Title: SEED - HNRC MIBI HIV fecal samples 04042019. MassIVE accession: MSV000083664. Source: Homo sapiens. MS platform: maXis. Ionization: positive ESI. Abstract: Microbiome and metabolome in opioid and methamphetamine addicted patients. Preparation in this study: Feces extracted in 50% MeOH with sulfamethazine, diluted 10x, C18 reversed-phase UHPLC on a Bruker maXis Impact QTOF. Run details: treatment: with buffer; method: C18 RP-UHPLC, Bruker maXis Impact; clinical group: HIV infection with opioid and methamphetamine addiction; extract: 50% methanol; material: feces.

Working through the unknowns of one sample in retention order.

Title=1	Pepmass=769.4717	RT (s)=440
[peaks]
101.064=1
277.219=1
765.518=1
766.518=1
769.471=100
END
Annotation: The ion is C39H70NaO13+. This ion alone may not settle the call.

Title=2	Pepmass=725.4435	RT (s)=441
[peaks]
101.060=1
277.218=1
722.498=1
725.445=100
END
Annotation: Tentative composition C43H67O5P2+. This scan alone may not settle the call.
Assigned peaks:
- 101.060 C5H9O2+
- 277.218 C18H29O2+
- 725.445 C43H67O5P2+ precursor

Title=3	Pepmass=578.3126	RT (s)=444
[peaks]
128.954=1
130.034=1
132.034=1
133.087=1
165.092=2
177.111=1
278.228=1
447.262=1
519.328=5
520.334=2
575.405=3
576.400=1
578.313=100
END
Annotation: Tentative composition C29H49NNaO7S+. This ion alone may not settle the call.

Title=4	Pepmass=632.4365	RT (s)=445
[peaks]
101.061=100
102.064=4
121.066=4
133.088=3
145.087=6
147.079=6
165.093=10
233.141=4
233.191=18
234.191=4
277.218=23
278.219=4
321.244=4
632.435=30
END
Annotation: Tentatively CCCCCCCCc1ccc(OCCOCCOCCOCCOCCOCCOCCOCCC(=O)OCC)cc1 or a related isomer (C33H58O10, [M+NH4]+).
Assigned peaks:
- 101.061 C5H9O2+
- 121.066 C8H9O+
- 145.087 C7H13O3+
- 165.093 C10H13O2+
- 233.141 C11H21O5+
- 233.191 C16H25O+
- 277.218 C18H29O2+
- 321.244 C20H33O3+
- 632.435 C33H62NO10+ precursor
Candidates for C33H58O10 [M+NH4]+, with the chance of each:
- CCC(=O)OCCOCCOCCOCCOCCOCCOCCOCCOc1ccc(C(C)(C)CC(C)(C)C)cc1 (in silico) (0.08)
- CCCCCCCCc1ccc(OCCOCCOCCOCCOCCOCCOCCOCCC(=O)OCC)cc1 (0.03)
- something else (0.89)

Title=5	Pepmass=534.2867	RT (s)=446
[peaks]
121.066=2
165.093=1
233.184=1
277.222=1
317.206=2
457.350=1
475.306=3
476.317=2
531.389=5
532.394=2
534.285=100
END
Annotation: Tentative composition C27H45NNaO6S+.
Assigned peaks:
- 121.066 C8H9O+
- 165.093 C10H13O2+
- 277.222 C15H33O2S+
- 475.306 C26H44NaO6+ loss of CHNS
- 476.317 C26H45NaO6+•
- 534.285 C27H45NNaO6S+ precursor

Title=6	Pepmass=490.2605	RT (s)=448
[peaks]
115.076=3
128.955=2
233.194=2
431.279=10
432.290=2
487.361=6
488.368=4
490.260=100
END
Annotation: Tentative composition C25H41NNaO5S+. This ion alone may not settle the call.
Assigned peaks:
- 115.076 C6H11O2+
- 233.194 C13H29OS+
- 431.279 C24H40NaO5+ loss of CHNS
- 432.290 C24H41NaO5+•
- 490.260 C25H41NNaO5S+ precursor

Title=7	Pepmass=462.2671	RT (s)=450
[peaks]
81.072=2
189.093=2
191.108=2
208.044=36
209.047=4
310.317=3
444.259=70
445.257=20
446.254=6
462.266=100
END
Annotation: Mass differences fit H2O to 444.259. Candidate ion formulas, none certain: C20H41NNaO9+ (score 0.53, explains 74%); C26H40NO4S+ (score 0.47, explains 74%). Top candidate: [M+Na]+ of C20H41NO9. If C20H41NNaO9+: peaks explained: 444.259 C20H39NNaO8+, 208.044 C4H11NNaO7+.

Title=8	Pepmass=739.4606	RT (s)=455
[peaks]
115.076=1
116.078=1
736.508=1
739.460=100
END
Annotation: The ion is C38H68NaO12+. This ion alone may not settle the call.

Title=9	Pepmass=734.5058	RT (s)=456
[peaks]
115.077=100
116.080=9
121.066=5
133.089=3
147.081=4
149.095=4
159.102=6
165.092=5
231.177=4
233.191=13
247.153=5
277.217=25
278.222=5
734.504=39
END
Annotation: [M+NH4]+ of C38H68O12; best candidate, uncertain: CCCCCCCCc1ccc(OCCOCCOCCOCCOCCOCCOCCOCCOCCOCCOC(=O)CCC)cc1. Likely class: Phenol ethers.
Assigned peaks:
- 115.077 C6H11O2+
- 121.066 C8H9O+
- 147.081 C10H11O+
- 159.102 C8H15O3+
- 165.092 C10H13O2+
- 233.191 C16H25O+
- 277.217 C18H29O2+
- 734.504 C38H72NO12+ precursor
Candidates, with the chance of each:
- CCCCCCCCc1ccc(OCCOCCOCCOCCOCCOCCOCCOCCOCCOCCOC(=O)CCC)cc1 as [M+NH4]+ (0.60)
- C=COCCOCCOCCOCCOCCOCCOCCOCCOCCOCCOCCOc1ccc(CCCCCCCC)cc1 as [M+NH4]+ (0.05)
- CCCCCCCCc1ccc(OCCOCCOCCOCCOCCOCCOCCOCCOCCOCCOCCOCCN)cc1 as [M+H]+ (0.04)
- CCCC(=O)OCCOCCOCCOCCOCCOCCOCCOCCOCCOCCOc1ccc(C(C)(C)CC(C)(C)C)cc1 as [M+NH4]+ (in silico) (0.03)
- something else (0.28)

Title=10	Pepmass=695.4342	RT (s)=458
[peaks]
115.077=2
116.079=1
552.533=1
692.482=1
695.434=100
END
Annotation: The ion is C36H64NaO11+. This ion alone may not settle the call.

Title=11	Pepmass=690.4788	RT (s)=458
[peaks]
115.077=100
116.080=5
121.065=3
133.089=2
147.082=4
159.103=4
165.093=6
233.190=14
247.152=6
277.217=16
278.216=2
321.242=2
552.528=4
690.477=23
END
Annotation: [M+NH4]+ of C36H64O11; best candidate, uncertain: CCCCCCCCc1ccc(OCCOCCOCCOCCOCCOCCOCCOCCOCCOC(=O)CCC)cc1.
Assigned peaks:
- 115.077 C6H11O2+
- 147.082 C10H11O+
- 165.093 C10H13O2+
- 233.190 C16H25O+
- 277.217 C18H29O2+
- 690.477 C36H68NO11+ precursor
Candidates, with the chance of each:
- CCCCCCCCc1ccc(OCCOCCOCCOCCOCCOCCOCCOCCOCCOC(=O)CCC)cc1 as [M+NH4]+ (0.62)
- C=COCCOCCOCCOCCOCCOCCOCCOCCOCCOCCOc1ccc(CCCCCCCC)cc1 as [M+NH4]+ (0.06)
- CCCCCCCCc1ccc(OCCOCCOCCOCCOCCOCCOCCOCCOCCOCCOCCN)cc1 as [M+H]+ (0.05)
- something else (0.27)

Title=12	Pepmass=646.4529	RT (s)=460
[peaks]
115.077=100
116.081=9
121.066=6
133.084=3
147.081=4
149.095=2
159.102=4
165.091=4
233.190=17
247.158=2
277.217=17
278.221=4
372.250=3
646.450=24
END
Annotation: [M+NH4]+ of C34H60O10; best candidate, uncertain: CCCCCCCCc1ccc(OCCOCCOCCOCCOCCOCCOCCOCCOC(=O)CCC)cc1. Likely class: Benzene and substituted derivatives.
Assigned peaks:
- 115.077 C6H11O2+
- 121.066 C8H9O+
- 159.102 C8H15O3+
- 165.091 C10H13O2+
- 233.190 C16H25O+
- 277.217 C18H29O2+
- 646.450 C34H64NO10+ precursor
Candidates, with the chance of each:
- CCCCCCCCc1ccc(OCCOCCOCCOCCOCCOCCOCCOCCOC(=O)CCC)cc1 as [M+NH4]+ (0.69)
- CCCCCCCCc1ccc(OCCOCCOCCOCCOCCOCCOCCOCCOCCOCCN)cc1 as [M+H]+ (0.05)
- C=COCCOCCOCCOCCOCCOCCOCCOCCOCCOc1ccc(CCCCCCCC)cc1 as [M+NH4]+ (0.05)
- something else (0.21)

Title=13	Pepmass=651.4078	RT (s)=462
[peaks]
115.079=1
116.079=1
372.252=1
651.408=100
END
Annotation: The ion is C34H60NaO10+. This ion alone may not settle the call.

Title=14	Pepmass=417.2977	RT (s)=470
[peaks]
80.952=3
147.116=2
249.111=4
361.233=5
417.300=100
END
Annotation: Tentative composition C24H42NaO4+. This ion alone may not settle the call.

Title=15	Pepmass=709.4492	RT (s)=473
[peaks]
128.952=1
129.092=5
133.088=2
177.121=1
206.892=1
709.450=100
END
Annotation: The ion is C37H66NaO11+. This ion alone may not settle the call.

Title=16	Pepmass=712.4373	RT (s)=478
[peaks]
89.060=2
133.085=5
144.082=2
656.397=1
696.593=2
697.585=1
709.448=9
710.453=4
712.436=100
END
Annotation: By mass alone: 144.082 C10H10N+, 89.060 C4H9O2+.

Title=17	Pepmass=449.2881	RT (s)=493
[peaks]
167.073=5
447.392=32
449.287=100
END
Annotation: Tentative composition C24H42NaO6+. This ion alone may not settle the call.

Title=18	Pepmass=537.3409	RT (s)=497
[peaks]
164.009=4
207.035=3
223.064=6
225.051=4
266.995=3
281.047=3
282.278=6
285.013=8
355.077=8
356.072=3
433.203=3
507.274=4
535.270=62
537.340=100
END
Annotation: Tentative composition C28H50NaO8+. This ion alone may not settle the call.

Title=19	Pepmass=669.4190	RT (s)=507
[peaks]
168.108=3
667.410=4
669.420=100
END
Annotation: Tentative composition C34H62NaO11+. This ion alone may not settle the call.

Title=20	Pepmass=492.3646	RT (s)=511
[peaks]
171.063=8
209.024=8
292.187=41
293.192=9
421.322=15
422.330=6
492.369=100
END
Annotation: Tentative composition C27H51NNaO5+. This scan alone may not settle the call.

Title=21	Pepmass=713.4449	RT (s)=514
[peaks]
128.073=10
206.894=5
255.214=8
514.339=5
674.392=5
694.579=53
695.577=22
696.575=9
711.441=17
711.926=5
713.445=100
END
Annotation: Tentative composition C36H66NaO12+. This ion alone may not settle the call. Some main peaks are unassigned, so the spectrum may be mixed.

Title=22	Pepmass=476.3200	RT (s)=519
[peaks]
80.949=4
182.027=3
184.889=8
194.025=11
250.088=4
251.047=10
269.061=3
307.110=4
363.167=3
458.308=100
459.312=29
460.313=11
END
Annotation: Tentative composition C28H46NO3S+.
Assigned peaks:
- 458.308 C28H44NO2S+ loss of H2O

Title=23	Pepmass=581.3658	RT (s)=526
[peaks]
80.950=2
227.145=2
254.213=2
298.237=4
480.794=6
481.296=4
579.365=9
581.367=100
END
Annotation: Tentative composition C40H45N4+. This scan alone may not settle the call.

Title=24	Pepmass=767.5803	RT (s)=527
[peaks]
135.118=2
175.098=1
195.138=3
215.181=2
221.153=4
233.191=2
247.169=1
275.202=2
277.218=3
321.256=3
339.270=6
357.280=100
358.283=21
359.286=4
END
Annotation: Tentatively CC(CCC(=O)OC1CCC2(C)C(CCC3C2CC(O)C2(C)C(C(C)CCC(=O)O)CCC32)C1)C1CCC2C3CCC4CC(O)CCC4(C)C3CC(O)C12C or a related isomer (C48H78O7, [M+H]+). Likely class: Steroids and steroid derivatives.
Assigned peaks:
- 339.270 C24H35O+
- 357.280 C24H37O2+
Candidates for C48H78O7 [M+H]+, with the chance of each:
- CC(CCC(=O)OC1CCC2(C)C(C1)CC(O)C1C2CCC2(C)C(C(C)CCC(=O)O)CCC12)C1CCC2C3C(O)CC4CC(O)CCC4(C)C3CCC12C (0.12)
- CC(CCC(=O)OC1CCC2(C)C(CCC3C2CC(O)C2(C)C(C(C)CCC(=O)O)CCC32)C1)C1CCC2C3CCC4CC(O)CCC4(C)C3CC(O)C12C (0.08)
- CC(CCC(=O)O)C1CCC2C3C(O)CC4CC(OC(=O)CCC(C)C5CCC6C7CCC8CC(O)CCC8(C)C7CC(O)C56C)CCC4(C)C3CCC12C (0.03)
- CC(CCC(=O)OC1CCC2(C)C(C1)CC(O)C1C2CCC2(C)C(C(C)CCC(=O)O)CCC12)C1CCC2C3CC(O)C4CC(O)CCC4(C)C3CCC12C (0.03)
- CC(CCC(=O)OC1CC2CC(O)CCC2(C)C2CCC3(C)C(C(C)CCC(=O)O)CCC3C12)C1CCC2C3C(O)CC4CC(O)CCC4(C)C3CCC12C (0.03)
- something else (0.71)

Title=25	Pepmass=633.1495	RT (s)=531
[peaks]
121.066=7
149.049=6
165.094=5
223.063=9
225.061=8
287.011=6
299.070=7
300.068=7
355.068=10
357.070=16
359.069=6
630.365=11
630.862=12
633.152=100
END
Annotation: Likely siloxane background ion. This scan alone may not settle the call.

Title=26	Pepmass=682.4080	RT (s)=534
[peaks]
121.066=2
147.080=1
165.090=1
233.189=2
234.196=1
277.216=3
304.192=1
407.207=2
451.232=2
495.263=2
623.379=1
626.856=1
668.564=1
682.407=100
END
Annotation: By mass alone: 121.066 C8H9O+.

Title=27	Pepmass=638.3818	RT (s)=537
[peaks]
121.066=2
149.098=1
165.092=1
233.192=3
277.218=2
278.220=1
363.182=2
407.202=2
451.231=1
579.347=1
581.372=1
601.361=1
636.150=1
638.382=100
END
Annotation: By mass alone: 149.098 C10H13O+, 121.066 C8H9O+.

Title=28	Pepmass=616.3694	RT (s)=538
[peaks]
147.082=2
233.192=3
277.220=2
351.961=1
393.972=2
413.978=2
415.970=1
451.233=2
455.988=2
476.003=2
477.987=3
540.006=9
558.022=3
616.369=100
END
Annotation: Unassigned.

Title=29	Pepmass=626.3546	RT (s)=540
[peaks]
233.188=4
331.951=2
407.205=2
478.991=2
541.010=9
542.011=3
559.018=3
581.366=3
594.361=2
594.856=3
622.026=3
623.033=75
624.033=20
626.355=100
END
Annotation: Tentative composition C32H52NO11+. This scan alone may not settle the call.
